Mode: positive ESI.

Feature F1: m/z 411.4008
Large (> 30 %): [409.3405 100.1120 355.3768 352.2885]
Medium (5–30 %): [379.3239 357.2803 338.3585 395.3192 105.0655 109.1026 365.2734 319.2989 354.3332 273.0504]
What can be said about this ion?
Low-mass fragments fit 109.1026 C8H13+, 100.1120 C6H14N+. No formula scored well. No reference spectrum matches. Elutes at 29.5 min.

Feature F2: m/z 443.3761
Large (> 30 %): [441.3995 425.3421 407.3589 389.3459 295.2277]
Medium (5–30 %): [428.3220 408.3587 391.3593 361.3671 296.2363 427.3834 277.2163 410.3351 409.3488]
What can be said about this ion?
Precursor loses 3 H2O to 389.3459. No formula scored well. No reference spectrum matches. Elutes at 29.6 min.

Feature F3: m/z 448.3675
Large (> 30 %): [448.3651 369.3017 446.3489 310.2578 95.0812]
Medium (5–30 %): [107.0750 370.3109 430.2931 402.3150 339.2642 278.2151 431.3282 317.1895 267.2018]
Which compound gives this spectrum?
No formula scored well. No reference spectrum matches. Elutes at 29.7 min.

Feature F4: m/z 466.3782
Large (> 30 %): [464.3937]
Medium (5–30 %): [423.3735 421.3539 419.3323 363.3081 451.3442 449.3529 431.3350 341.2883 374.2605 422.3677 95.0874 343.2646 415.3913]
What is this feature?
Precursor loses NH3 to 449.3529, HNCO to 423.3735, CH3NO to 421.3539. Low-mass fragments fit 95.0874 C7H11+. No formula scored well. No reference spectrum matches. Elutes at 29.9 min.

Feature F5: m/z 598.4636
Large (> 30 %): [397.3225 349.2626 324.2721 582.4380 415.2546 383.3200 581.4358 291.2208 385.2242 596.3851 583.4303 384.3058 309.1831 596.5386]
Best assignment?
Precursor loses NH3 to 581.4358. Formula candidates: C36H60N3O4+ 0.14. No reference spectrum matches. Elutes at 29.9 min.

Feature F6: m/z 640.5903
Large (> 30 %): [640.5935 [C39H78NO5+ (precursor)] 283.2636 [C18H35O2+]]
Medium (5–30 %): [284.2693]
Small (≤ 5 %): [311.2919 638.4821 625.4789]
Identity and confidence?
Best ion formula, uncertain: C39H78NO5+. Elutes at 30.0 min.

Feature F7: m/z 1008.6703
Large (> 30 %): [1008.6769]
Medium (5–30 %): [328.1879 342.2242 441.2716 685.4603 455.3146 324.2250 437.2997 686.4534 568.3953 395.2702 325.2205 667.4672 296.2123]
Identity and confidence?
No formula scored well. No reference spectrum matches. Elutes at 30.0 min.

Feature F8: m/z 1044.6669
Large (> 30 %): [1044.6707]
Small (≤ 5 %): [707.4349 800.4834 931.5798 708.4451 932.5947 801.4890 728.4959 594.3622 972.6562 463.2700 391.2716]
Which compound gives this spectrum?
Best ion formula, uncertain: C52H91N7NaO13+. A better scan would help confirm this. Elutes at 30.0 min.

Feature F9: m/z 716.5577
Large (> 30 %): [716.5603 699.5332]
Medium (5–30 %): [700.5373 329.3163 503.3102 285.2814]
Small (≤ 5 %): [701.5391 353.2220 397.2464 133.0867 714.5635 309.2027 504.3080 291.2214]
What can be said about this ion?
Precursor loses NH3 to 699.5332. Formula candidates: C42H74N3O6+ 0.22. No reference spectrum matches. Elutes at 30.1 min.

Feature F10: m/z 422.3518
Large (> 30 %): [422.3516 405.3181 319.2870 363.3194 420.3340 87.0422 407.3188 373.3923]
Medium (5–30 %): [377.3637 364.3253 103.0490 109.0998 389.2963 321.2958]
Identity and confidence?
Low-mass fragments fit 103.0490 C3H7N2O2+. No formula scored well. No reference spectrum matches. Elutes at 30.1 min.

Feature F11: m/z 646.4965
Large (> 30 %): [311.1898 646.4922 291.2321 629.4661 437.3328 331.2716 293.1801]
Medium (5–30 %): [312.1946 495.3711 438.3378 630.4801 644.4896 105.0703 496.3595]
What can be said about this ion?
Precursor loses NH3 to 629.4661. Formula candidates: C41H64N3O3+ 0.15. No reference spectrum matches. Elutes at 30.1 min.

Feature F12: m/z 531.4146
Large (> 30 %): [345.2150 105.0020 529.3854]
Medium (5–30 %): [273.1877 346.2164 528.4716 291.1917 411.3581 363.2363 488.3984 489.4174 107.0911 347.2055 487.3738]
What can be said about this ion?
Best ion formula, uncertain: C30H59O5S+. A better scan would help confirm this. Elutes at 30.1 min.

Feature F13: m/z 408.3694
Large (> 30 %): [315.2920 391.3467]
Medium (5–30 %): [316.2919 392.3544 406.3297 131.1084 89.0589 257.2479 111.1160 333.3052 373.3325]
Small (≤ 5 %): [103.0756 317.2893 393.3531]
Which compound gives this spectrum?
Low-mass fragments fit 131.1084 C7H15O2+, 111.1160 C8H15+, 89.0589 C4H9O2+. No formula scored well. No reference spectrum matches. Elutes at 30.2 min.

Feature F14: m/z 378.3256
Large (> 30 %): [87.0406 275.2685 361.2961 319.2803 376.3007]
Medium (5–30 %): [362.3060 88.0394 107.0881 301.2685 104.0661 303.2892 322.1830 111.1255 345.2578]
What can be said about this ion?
Precursor loses NH3 to 361.2961. Low-mass fragments fit 88.0394 C3H6NO2+. No formula scored well. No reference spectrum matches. Elutes at 30.4 min.

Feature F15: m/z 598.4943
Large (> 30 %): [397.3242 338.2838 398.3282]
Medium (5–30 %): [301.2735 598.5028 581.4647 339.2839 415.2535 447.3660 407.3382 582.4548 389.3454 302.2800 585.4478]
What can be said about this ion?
Precursor loses NH3 to 581.4647. Formula candidates: C37H64N3O3+ 0.15. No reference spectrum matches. Elutes at 30.4 min.

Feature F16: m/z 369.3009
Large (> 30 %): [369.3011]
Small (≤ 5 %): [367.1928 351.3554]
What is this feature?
Best ion formula, uncertain: C20H42NaO4+. This ion alone may not settle the call. Elutes at 30.6 min.

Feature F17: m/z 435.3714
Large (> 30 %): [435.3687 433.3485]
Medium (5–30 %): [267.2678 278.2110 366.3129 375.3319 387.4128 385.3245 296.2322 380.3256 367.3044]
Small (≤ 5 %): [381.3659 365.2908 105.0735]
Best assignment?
Best ion formula, uncertain: C24H51O6+. This ion alone may not settle the call. Elutes at 30.6 min.

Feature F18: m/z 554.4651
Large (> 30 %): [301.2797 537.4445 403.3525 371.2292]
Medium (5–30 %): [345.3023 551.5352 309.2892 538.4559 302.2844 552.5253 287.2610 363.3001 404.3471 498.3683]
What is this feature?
No formula scored well. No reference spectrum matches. Elutes at 30.6 min.

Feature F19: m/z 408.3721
Large (> 30 %): [391.3460 [C22H47O5+ (loss of NH3)]]
Medium (5–30 %): [133.0886 392.3503 285.2799]
Small (≤ 5 %): [107.0713 393.3517 347.3199]
What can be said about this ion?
[M+NH4]+ of C22H46O5; a weak lead is 2-[2-[2-(2-tetradecoxyethoxy)ethoxy]ethoxy]ethanol, CCCCCCCCCCCCCCOCCOCCOCCOCCO or something close to it. Elutes at 30.7 min.
Chance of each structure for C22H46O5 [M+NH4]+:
2-[2-[2-(2-tetradecoxyethoxy)ethoxy]ethoxy]ethanol, CCCCCCCCCCCCCCOCCOCCOCCOCCO (60%)
something else (40%)

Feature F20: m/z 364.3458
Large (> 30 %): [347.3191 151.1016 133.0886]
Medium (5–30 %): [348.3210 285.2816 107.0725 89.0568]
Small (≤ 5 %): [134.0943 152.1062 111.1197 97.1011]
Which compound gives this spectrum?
C20H46NO4+; most likely C20H42O4 as [M+NH4]+. No structure assigned. Elutes at 30.7 min.

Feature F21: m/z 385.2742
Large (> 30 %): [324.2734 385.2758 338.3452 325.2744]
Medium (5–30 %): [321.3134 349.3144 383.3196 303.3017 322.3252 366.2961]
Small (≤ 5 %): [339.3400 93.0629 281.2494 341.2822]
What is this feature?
Best ion formula, uncertain: C20H42KO4+. This ion alone may not settle the call. Much of the strong signal is not assigned to this ion. Elutes at 30.8 min.

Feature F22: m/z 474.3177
Large (> 30 %): [362.1920 [C20H29NO3P+] 418.2556 [C24H37NO3P+ (loss of C4H8)]]
Medium (5–30 %): [474.3222 363.1942 419.2560 306.1288 [C16H21NO3P+]]
Small (≤ 5 %): [250.0619 [C12H13NO3P+] 420.2592]
Annotation?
Best ion formula, uncertain: C28H45NO3P+. Elutes at 30.8 min.
Chance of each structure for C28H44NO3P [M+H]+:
CC(C)(C)c1ccc(OP(N)(=O)Oc2ccc(C(C)(C)C)cc2C(C)(C)C)c(C(C)(C)C)c1 (in silico) (13%)
something else (87%)

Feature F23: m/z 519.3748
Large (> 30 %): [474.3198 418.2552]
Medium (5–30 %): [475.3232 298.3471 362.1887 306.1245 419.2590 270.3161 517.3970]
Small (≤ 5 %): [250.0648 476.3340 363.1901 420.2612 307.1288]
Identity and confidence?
Precursor loses C2H7N to 474.3198. Formula candidates: C37H47N2+ 0.12. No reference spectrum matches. Elutes at 30.9 min.

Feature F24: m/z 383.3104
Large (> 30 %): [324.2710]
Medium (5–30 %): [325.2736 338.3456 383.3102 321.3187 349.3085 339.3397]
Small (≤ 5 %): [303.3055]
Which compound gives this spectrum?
Formula candidates: C25H39N2O+ 0.18; C22H43N2OS+ 0.16. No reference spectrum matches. Elutes at 30.9 min.

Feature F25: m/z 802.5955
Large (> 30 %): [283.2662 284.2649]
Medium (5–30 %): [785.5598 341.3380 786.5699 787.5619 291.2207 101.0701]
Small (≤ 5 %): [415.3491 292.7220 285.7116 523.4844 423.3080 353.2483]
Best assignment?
Low-mass fragments fit 101.0701 C4H9N2O+. No formula scored well. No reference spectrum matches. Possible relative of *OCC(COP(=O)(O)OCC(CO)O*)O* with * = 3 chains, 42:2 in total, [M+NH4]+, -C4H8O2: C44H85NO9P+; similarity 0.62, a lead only. Elutes at 30.9 min.

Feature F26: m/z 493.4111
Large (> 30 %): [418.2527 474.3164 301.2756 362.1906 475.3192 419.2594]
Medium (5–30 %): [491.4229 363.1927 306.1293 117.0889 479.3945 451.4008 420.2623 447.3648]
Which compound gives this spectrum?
Precursor loses C2H2O to 451.4008, C2H6O to 447.3648. No formula scored well. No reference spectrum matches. Elutes at 30.9 min.

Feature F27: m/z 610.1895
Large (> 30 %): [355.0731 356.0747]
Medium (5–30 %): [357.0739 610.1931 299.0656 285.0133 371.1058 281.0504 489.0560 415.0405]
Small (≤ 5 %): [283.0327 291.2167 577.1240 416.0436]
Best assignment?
Likely siloxane background ion. Elutes at 31.0 min.

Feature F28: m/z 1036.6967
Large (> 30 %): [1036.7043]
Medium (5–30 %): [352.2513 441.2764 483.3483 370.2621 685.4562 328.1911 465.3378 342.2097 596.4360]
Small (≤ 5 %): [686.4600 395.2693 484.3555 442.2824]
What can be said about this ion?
[M+H]+ of C53H93N7O13; a weak lead is Pumilacidin B, CC(C)CCCCCCCCCC1CC(=O)NC(CCC(=O)O)C(=O)NC(CC(C)C)C(=O)NC(CC(C)C)C(=O)NC(CC(C)C)C(=O)NC(CC(=O)O)C(=O)NC(CC(C)C)C(=O)NC(C(C)C)C(=O)O1 or something close to it. Elutes at 31.0 min.

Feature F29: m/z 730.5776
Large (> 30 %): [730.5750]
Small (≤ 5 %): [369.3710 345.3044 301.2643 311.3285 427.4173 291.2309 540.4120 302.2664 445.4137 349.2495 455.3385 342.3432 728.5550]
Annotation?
Formula candidates: C41H81NO7P+ 0.29. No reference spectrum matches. Elutes at 31.0 min.

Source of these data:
Sample origin: Micromonospora craterilacus
Mass spectrometer: micrOTOF-Q II
Preparation in this study: Cultivation in A1 liquid medium, ethyl acetate extraction, LC-MS on micrOTOF-Q II.
Medium: A1 liquid medium
Extract: ethyl acetate
Material: culture extract
Title: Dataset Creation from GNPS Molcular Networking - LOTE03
Keywords: Marine, Bacteria
